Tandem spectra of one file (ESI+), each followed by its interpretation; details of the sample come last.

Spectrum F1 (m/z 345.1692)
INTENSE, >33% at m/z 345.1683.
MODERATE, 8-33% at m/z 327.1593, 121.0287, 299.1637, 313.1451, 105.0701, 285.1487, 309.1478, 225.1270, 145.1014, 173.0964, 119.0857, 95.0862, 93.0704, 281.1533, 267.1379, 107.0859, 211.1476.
Mass differences fit H2O to 327.1593, CH4O to 313.1451, CH2O2 to 299.1637, C2H4O2 to 285.1487. By mass alone: 145.1014 C11H13+, 119.0857 C9H11+, 107.0859 C8H11+, 105.0701 C8H9+, 95.0862 C7H11+, 93.0704 C7H9+. Elutes at 8.0 min.

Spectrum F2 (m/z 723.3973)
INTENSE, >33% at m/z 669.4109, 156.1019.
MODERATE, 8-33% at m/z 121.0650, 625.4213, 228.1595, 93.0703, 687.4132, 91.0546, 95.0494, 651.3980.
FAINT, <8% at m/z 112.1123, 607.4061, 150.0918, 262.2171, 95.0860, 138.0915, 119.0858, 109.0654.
Mass differences fit H3PO4 to 625.4213. By mass alone: 150.0918 C9H12NO+, 121.0650 C8H9O+, 112.1123 C7H14N+, 95.0860 C7H11+, 95.0494 C6H7O+, 93.0703 C7H9+, 91.0546 C7H7+. Elutes at 8.0 min.

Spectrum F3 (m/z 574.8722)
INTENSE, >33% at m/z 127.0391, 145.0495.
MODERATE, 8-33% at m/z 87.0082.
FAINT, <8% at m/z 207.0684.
By mass alone: 127.0391 C6H7O3+, 87.0082 C3H3O3+. Elutes at 7.9 min.

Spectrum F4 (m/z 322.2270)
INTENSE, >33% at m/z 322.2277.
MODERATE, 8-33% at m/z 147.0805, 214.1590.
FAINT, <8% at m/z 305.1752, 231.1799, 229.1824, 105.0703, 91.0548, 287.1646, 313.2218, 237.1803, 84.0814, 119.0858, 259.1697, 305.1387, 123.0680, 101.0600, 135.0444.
By mass alone: 119.0858 C9H11+, 105.0703 C8H9+, 101.0600 C5H9O2+, 91.0548 C7H7+, 84.0814 C5H10N+. Elutes at 7.9 min.

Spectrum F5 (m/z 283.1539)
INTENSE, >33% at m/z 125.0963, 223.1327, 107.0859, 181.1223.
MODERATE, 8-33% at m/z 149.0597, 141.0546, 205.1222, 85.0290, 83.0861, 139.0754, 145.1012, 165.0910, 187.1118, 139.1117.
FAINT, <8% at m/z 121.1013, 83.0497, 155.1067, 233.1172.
Mass differences fit C2H4O2 to 223.1327. Likely formula C15H22O5 ([M+H]+, ion C15H23O5+). Elutes at 7.9 min.

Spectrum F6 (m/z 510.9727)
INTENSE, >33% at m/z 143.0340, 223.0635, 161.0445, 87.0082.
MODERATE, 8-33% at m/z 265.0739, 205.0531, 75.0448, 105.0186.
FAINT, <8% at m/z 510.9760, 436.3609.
By mass alone: 105.0186 C3H5O4+, 87.0082 C3H3O3+, 75.0448 C3H7O2+. Elutes at 7.8 min.

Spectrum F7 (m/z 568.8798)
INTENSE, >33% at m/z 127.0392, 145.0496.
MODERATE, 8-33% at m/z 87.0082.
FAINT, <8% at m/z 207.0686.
Tentative formulas, best first: C11H13BrCl2N2NaO14+ (91% of fragment height). Top candidate: [M+Na]+ of C11H13BrCl2N2O14. If C11H13BrCl2N2NaO14+: main product ions: 145.0496 C6H9O4+, 127.0392 C6H7O3+. Elutes at 7.9 min.

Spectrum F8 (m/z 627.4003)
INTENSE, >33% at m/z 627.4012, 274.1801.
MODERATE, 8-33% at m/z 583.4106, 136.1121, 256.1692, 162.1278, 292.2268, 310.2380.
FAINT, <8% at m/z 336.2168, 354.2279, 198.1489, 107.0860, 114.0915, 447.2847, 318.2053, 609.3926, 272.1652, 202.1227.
Likely formula C36H54N2O7 ([M+H]+, ion C36H55N2O7+). Elutes at 7.9 min.

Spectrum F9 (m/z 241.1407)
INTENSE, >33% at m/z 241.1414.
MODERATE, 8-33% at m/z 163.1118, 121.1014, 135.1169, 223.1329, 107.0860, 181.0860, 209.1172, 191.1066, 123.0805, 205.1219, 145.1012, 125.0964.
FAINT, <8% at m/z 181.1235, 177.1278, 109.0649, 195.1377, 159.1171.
Tentative formulas, best first: C11H22NaO4+ (58% of fragment height). Elutes at 7.9 min.

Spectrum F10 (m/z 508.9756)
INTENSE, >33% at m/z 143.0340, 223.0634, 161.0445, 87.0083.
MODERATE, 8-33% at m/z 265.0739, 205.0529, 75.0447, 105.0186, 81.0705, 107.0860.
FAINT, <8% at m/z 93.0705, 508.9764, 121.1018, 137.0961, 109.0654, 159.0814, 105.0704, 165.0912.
By mass alone: 137.0961 C9H13O+, 121.1018 C9H13+, 107.0860 C8H11+, 105.0186 C3H5O4+, 93.0705 C7H9+, 87.0083 C3H3O3+, 81.0705 C6H9+, 75.0447 C3H7O2+. Elutes at 7.8 min.

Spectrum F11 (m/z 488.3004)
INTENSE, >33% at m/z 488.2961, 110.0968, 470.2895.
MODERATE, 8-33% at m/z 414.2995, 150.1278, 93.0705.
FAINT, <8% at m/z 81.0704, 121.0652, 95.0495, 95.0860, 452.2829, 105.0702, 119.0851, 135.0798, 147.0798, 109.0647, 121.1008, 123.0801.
By mass alone: 150.1278 C10H16N+, 121.0652 C8H9O+, 110.0968 C7H12N+, 95.0860 C7H11+, 95.0495 C6H7O+, 93.0705 C7H9+, 81.0704 C6H9+. Elutes at 7.9 min.

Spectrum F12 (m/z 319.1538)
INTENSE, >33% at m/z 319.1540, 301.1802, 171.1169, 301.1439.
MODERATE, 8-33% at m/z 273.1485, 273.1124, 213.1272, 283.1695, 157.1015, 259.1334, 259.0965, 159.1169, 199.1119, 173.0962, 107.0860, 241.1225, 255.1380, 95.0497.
Mass differences fit H2O to 301.1439, CH2O2 to 273.1485, C2H6O to 273.1124, C6H10O5 to 157.1015. Composition C18H23O5+; not identified further. Elutes at 7.9 min.

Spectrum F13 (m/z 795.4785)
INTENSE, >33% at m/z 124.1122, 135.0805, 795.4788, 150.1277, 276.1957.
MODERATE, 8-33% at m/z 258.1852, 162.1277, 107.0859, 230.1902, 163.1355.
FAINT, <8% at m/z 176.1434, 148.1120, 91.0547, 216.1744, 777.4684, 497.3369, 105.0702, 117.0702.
By mass alone: 162.1277 C11H16N+, 150.1277 C10H16N+, 148.1120 C10H14N+, 135.0805 C9H11O+, 124.1122 C8H14N+, 107.0859 C8H11+. Elutes at 7.9 min.

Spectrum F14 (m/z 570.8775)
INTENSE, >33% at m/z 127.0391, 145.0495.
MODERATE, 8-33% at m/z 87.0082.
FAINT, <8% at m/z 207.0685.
By mass alone: 127.0391 C6H7O3+, 87.0082 C3H3O3+. Elutes at 7.9 min.

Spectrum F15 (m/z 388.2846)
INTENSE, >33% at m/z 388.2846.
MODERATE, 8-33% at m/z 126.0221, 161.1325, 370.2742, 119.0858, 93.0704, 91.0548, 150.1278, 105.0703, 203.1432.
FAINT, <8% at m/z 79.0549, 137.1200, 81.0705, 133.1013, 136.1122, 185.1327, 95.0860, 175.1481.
Mass differences fit H2O to 370.2742. Composition C24H38NO3+; not identified further. Likely class: Prenol lipids. Elutes at 8.0 min.

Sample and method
Source given for the study: environmental samples
Instrument: Q Exactive
Preparation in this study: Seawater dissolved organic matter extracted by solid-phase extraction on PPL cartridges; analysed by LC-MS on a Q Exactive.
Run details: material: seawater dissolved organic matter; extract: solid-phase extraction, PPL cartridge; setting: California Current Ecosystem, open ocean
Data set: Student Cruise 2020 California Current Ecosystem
Keywords: DOM, Ocean, CCE
